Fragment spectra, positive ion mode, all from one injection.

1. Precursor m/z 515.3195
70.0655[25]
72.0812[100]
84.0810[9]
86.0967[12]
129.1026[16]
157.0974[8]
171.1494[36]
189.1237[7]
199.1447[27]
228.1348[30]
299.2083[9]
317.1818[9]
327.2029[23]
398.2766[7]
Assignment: C23H43N6O7+; most likely C23H42N6O7 as [M+H]+. No structure assigned. Class: Carboxylic acids and derivatives. RT 1.8 min.
Ranked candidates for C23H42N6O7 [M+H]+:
CC(NC(=O)C(NC(=O)C(C)NC(=O)CNC(=O)C(NC(=O)C(N)C(C)C)C(C)C)C(C)C)C(=O)O (in silico) 13%
other 87%

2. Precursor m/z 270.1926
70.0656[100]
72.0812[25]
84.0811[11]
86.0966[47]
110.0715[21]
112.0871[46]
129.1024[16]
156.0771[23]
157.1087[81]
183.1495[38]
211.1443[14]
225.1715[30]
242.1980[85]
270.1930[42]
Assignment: Precursor loses CO to 242.1980, CH3NO to 225.1715. Best ion formula, uncertain: C12H24N5O2+. Class: Carboxylic acids and derivatives. RT 1.9 min.

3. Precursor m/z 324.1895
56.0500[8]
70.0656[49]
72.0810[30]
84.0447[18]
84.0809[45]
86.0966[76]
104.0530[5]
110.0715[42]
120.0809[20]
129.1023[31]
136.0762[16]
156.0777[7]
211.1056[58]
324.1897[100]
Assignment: C14H27N3NaO4+; most likely C14H27N3O4 as [M+Na]+. No structure assigned. RT 1.8 min.

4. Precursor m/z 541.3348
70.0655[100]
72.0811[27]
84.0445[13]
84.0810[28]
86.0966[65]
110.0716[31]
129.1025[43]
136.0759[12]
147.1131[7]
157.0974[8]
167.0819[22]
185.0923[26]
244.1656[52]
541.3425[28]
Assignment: C25H45N6O7+; most likely C25H44N6O7 as [M+H]+. No structure assigned. RT 2.0 min.

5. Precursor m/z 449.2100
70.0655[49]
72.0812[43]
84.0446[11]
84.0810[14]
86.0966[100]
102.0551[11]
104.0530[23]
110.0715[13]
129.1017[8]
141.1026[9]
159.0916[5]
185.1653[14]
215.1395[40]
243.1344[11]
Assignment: Fragments with one fitting formula: 86.0966 C5H12N+, 72.0812 C4H10N+, 70.0655 C4H8N+. Possible markers: 86.0966 (leucine or isoleucine immonium), 70.0655 (proline immonium). Tentative formulas, best first: C23H33N2O5S+ 0.11. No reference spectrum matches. RT 1.8 min.

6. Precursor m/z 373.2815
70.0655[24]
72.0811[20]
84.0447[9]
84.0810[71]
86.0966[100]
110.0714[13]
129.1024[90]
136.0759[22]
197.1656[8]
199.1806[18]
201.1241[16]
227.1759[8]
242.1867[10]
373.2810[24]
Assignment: [M+H]+ of C18H36N4O4; a weak lead is Ile-Lys-Leu, CCC(C)C(N)C(=O)NC(CCCCN)C(=O)NC(CC(C)C)C(=O)O or something close to it. Class: Polypeptides. RT 1.8 min.

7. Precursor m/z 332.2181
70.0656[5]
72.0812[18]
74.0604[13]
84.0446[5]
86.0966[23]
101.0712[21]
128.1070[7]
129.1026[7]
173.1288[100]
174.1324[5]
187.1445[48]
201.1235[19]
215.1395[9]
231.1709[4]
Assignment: C15H30N3O5+; most likely C15H29N3O5 as [M+H]+. No structure assigned. RT 1.8 min.
Ranked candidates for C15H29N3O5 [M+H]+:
Thr-Val-Leu, CC(C)CC(NC(=O)C(NC(=O)C(N)C(C)O)C(C)C)C(=O)O 20%
Thr-Val-Ile, CCC(C)C(NC(=O)C(NC(=O)C(N)C(C)O)C(C)C)C(=O)O 14%
other 66%

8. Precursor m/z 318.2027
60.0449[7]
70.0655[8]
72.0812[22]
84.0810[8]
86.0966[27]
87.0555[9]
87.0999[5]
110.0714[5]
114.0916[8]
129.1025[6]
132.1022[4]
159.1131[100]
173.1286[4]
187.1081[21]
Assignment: [M+H]+ of C14H27N3O5; a weak lead is Ser-Val-Leu, CC(C)CC(NC(=O)C(NC(=O)C(N)CO)C(C)C)C(=O)O or something close to it. Class: Carboxylic acids and derivatives. RT 1.8 min.
Ranked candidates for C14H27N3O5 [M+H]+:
Ser-Val-Ile, CCC(C)C(NC(=O)C(NC(=O)C(N)CO)C(C)C)C(=O)O 20%
Ser-Val-Leu, CC(C)CC(NC(=O)C(NC(=O)C(N)CO)C(C)C)C(=O)O 15%
Ser-Leu-Val, CC(C)CC(NC(=O)C(N)CO)C(=O)NC(C(=O)O)C(C)C 7%
other 58%

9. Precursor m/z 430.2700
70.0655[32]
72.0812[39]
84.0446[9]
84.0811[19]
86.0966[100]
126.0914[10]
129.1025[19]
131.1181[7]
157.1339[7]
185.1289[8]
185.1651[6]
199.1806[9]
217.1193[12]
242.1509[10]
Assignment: Fragments with one fitting formula: 86.0966 C5H12N+, 72.0812 C4H10N+, 70.0655 C4H8N+. Possible markers: 86.0966 (leucine or isoleucine immonium), 70.0655 (proline immonium). Tentative formulas, best first: C24H36N3O4+ 0.61. The first would be C24H35N3O4 as [M+H]+. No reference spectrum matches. RT 1.7 min.

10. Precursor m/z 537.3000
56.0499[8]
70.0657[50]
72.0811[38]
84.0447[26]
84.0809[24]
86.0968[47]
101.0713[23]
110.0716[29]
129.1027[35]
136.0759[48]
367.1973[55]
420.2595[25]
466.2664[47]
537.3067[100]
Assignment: Fragments with one fitting formula: 136.0759 C8H10NO+, 86.0968 C5H12N+, 70.0657 C4H8N+. Possible markers: 136.0759 (tyrosine immonium), 86.0968 (leucine or isoleucine immonium), 70.0657 (proline immonium). No confident formula. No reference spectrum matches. RT 1.8 min.

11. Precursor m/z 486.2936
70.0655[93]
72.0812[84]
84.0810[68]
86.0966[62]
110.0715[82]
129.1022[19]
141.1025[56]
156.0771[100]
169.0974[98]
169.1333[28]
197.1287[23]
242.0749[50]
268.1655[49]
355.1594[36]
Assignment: Best ion formula, uncertain: C22H40N5O7+. RT 1.8 min.

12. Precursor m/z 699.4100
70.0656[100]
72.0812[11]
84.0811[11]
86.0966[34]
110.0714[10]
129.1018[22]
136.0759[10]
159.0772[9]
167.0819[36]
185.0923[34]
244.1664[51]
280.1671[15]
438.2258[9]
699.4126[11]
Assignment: Fragments with one fitting formula: 167.0819 C8H11N2O2+, 86.0966 C5H12N+, 70.0656 C4H8N+. Possible markers: 86.0966 (leucine or isoleucine immonium), 70.0656 (proline immonium). Tentative formulas, best first: C42H53F2N4O3+ 0.28. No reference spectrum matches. RT 1.9 min.

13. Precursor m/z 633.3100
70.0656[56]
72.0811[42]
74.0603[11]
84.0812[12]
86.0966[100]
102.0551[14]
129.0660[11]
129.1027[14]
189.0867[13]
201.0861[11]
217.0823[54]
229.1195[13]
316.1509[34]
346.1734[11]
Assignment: Best ion formula, uncertain: C26H45N6O12+. RT 1.9 min.

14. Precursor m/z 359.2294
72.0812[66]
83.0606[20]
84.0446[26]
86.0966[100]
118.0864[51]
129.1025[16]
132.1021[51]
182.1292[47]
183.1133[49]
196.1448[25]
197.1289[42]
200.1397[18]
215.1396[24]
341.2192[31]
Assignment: Precursor loses H2O to 341.2192. [M+H]+ of C16H30N4O5; a weak lead is Gln-Val-Leu, CC(C)CC(NC(=O)C(NC(=O)C(N)CCC(N)=O)C(C)C)C(=O)O or something close to it. RT 1.7 min.
Ranked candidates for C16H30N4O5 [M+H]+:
Gln-Val-Leu, CC(C)CC(NC(=O)C(NC(=O)C(N)CCC(N)=O)C(C)C)C(=O)O 33%
Gln-Val-Ile, CCC(C)C(NC(=O)C(NC(=O)C(N)CCC(N)=O)C(C)C)C(=O)O 12%
other 55%

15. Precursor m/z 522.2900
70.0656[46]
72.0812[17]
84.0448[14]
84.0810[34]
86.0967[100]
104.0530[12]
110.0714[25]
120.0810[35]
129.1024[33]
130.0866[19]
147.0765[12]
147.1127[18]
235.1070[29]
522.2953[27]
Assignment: Best ion formula, uncertain: C25H40N5O7+. RT 2.0 min.

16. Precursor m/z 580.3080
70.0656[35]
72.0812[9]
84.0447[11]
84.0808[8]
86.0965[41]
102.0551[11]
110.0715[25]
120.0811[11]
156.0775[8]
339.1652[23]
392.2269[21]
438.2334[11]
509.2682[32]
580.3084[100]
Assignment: Fragments with one fitting formula: 110.0715 C5H8N3+, 86.0965 C5H12N+, 70.0656 C4H8N+. Possible markers: 110.0715 (histidine immonium), 86.0965 (leucine or isoleucine immonium), 70.0656 (proline immonium). No confident formula. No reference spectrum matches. RT 1.9 min.

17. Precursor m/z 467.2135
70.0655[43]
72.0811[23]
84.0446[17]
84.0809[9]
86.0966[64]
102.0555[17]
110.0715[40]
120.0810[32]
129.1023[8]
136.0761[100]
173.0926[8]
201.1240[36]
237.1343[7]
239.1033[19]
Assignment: Best ion formula, uncertain: C21H31N4O8+. The call may need more than this one scan. RT 1.7 min.
Ranked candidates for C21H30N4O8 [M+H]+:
CC(C)C(NC(=O)C(CC(=O)O)NC(=O)C(N)Cc1ccccc1)C(=O)NC(CO)C(=O)O (in silico) 8%
CC(C)C(NC(=O)C(Cc1ccccc1)NC(=O)C(N)CC(=O)O)C(=O)NC(CO)C(=O)O (in silico) 3%
other 89%

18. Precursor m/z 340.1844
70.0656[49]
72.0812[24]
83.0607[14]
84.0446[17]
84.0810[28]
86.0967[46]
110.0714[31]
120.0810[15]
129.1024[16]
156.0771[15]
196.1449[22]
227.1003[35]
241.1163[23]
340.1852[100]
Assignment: C14H27N3NaO5+; most likely C14H27N3O5 as [M+Na]+. No structure assigned. RT 1.9 min.

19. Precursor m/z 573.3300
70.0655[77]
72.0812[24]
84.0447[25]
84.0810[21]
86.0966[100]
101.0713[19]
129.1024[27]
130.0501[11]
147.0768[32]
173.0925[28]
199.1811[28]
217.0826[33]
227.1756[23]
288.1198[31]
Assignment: Fragments with one fitting formula: 147.0768 C5H11N2O3+, 86.0966 C5H12N+, 70.0655 C4H8N+. Possible markers: 86.0966 (leucine or isoleucine immonium), 70.0655 (proline immonium). No confident formula. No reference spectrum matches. RT 1.8 min.

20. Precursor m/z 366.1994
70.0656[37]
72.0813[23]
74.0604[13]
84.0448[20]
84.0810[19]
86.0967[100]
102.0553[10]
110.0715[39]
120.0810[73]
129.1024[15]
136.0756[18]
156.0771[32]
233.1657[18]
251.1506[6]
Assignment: Fragments with one fitting formula: 120.0810 C8H10N+, 110.0715 C5H8N3+, 86.0967 C5H12N+. Possible markers: 120.0810 (phenylalanine immonium), 110.0715 (histidine immonium), 86.0967 (leucine or isoleucine immonium). No confident formula. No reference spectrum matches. RT 1.7 min.

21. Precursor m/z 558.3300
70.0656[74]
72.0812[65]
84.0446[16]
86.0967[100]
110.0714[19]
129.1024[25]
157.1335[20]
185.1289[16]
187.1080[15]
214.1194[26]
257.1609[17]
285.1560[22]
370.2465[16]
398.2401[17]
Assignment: Fragments with one fitting formula: 86.0967 C5H12N+, 72.0812 C4H10N+, 70.0656 C4H8N+. Possible markers: 86.0967 (leucine or isoleucine immonium), 70.0656 (proline immonium). No confident formula. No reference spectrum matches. RT 1.9 min.

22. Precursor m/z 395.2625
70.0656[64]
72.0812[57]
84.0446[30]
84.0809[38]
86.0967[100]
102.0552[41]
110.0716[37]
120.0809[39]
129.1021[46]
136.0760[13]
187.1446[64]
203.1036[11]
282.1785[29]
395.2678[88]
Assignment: Fragments with one fitting formula: 86.0967 C5H12N+, 72.0812 C4H10N+, 70.0656 C4H8N+. Possible markers: 86.0967 (leucine or isoleucine immonium), 70.0656 (proline immonium). No confident formula. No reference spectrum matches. RT 1.7 min.

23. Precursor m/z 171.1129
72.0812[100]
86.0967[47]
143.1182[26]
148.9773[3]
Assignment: Precursor loses CO to 143.1182. Ion formula C8H15N2O2+; adduct and structure open. This scan alone may not settle the call. RT 1.9 min.
Ranked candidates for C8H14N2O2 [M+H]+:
2-methyl-5-propan-2-yl-2,5-dihydropyrazine-3,6-diol, CC1N=C(O)C(C(C)C)N=C1O 11%
3-(2-methylpropyl)piperazine-2,5-dione, CC(C)CC1NC(=O)CNC1=O 3%
other 86%

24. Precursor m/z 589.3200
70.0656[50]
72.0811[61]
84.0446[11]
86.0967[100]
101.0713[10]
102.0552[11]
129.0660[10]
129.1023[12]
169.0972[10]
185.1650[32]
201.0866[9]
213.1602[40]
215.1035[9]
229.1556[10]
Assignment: Best ion formula, uncertain: C25H45N6O10+. Another ion of the same compound would help confirm this. RT 1.8 min.

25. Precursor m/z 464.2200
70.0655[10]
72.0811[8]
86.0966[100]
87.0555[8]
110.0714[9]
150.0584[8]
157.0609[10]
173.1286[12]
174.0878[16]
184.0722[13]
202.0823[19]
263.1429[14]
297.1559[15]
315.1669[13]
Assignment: C18H34N5O7S+; most likely C18H33N5O7S as [M+H]+. No structure assigned. Class: Polypeptides. RT 1.7 min.
Ranked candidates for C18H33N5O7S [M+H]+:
CCC(C)C(NC(=O)C(CO)NC(=O)C(N)CC(N)=O)C(=O)NC(CCSC)C(=O)O (in silico) 10%
CSCCC(NC(=O)C(CC(C)C)NC(=O)C(CO)NC(=O)C(N)CC(N)=O)C(=O)O (in silico) 6%
other 84%

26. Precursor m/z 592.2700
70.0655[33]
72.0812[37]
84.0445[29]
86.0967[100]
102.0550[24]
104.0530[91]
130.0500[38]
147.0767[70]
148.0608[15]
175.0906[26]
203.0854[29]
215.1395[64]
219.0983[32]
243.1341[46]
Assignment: Fragments with one fitting formula: 147.0767 C5H11N2O3+, 130.0500 C5H8NO3+, 86.0967 C5H12N+. Possible markers: 86.0967 (leucine or isoleucine immonium). No confident formula. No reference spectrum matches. RT 1.9 min.

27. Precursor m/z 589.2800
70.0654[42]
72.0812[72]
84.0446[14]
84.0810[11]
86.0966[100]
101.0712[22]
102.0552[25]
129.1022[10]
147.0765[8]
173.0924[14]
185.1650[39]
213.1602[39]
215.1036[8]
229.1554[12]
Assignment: Fragments with one fitting formula: 86.0966 C5H12N+, 72.0812 C4H10N+, 70.0654 C4H8N+. Possible markers: 86.0966 (leucine or isoleucine immonium), 70.0654 (proline immonium). No confident formula. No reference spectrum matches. RT 1.8 min.

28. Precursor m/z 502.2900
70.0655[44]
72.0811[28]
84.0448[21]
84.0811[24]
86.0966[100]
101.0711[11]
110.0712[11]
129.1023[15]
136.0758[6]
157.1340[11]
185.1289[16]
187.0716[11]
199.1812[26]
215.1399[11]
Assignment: Fragments with one fitting formula: 86.0966 C5H12N+, 72.0811 C4H10N+, 70.0655 C4H8N+. Possible markers: 86.0966 (leucine or isoleucine immonium), 70.0655 (proline immonium). No confident formula. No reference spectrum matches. RT 1.7 min.

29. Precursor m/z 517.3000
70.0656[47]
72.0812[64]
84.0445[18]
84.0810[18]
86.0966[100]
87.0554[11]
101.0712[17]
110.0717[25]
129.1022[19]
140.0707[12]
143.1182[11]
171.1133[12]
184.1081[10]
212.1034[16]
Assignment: Best ion formula, uncertain: C22H41N6O8+. This scan alone may not settle the call. RT 1.9 min.

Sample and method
Organism: Mus musculus
Acquired on: Q Exactive
This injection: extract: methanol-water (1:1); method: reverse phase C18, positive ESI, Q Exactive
Data set: ABX 3D Mouse Plates 1-16
Tags: 3DMouse
